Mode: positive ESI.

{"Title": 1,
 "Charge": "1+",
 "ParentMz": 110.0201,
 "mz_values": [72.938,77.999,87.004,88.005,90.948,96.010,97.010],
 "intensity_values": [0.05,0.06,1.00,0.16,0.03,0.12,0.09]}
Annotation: Likely magnesium adduct ion: MgC2H4N3O+. A better scan would help confirm this. (p = 0.89). Observed at 5.1 min.

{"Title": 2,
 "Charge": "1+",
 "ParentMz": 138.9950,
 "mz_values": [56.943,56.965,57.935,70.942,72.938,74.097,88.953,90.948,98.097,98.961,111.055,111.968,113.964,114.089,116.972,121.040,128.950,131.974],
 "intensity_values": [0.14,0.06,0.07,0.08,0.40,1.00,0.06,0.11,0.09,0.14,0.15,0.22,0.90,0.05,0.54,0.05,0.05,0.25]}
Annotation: Likely inorganic or metal-containing ion. (p = 0.80). Observed at 5.2 min.

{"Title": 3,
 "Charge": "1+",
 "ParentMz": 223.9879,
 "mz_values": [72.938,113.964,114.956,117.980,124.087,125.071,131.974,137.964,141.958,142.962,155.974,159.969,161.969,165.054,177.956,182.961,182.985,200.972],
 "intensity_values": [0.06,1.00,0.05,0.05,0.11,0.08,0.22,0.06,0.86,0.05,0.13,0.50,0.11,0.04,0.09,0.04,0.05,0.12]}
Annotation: Likely inorganic or metal-containing ion. (p = 0.80). Observed at 5.2 min.

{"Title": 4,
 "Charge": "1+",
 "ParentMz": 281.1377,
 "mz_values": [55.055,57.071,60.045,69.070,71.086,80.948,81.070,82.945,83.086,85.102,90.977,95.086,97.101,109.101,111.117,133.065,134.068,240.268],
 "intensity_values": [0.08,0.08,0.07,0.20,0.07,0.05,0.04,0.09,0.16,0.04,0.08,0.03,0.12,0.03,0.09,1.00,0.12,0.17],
 "assignment": ["C4H7+","C4H9+","","C5H9+","C5H11+","","","","C6H11+","","","","C7H13+","","C8H15+","C9H9O+","",""]}
Annotation: C15H21O5+; most likely C15H20O5 as [M+H]+. No structure assigned. (p = 0.85). Observed at 5.0 min.

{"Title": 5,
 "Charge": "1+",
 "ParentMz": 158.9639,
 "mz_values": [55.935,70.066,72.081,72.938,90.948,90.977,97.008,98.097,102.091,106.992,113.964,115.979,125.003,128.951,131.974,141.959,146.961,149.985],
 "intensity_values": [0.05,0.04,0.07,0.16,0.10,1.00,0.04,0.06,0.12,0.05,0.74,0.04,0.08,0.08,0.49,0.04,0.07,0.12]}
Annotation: Likely inorganic or metal-containing ion. (p = 0.80). Observed at 5.2 min.

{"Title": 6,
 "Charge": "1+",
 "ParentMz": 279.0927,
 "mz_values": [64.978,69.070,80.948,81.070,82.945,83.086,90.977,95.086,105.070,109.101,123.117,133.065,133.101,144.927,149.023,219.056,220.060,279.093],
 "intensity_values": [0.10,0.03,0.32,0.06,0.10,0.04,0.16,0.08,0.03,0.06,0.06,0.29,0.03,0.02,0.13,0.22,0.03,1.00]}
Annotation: Composition C18H16OP+; not identified further. Observed at 5.2 min.

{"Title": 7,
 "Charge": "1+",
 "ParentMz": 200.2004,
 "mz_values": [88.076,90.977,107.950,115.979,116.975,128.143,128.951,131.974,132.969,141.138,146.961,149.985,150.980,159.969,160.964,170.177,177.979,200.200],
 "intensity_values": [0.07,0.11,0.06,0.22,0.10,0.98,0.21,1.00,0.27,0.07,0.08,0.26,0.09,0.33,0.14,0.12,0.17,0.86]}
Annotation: Composition C12H26NO+; not identified further. A better scan would help confirm this. Some main peaks are unassigned, so the spectrum may be mixed. Observed at 5.1 min.

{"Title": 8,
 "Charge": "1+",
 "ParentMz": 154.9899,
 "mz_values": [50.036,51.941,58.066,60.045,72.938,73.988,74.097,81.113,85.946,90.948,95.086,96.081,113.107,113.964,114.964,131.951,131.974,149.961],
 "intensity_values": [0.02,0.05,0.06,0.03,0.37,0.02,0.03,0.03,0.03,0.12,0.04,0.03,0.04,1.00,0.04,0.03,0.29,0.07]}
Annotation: Likely inorganic or metal-containing ion. (p = 0.80). Observed at 5.1 min.

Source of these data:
Sample origin: Homo sapiens
Mass spectrometer: Q Exactive
Material: blood plasma
Title: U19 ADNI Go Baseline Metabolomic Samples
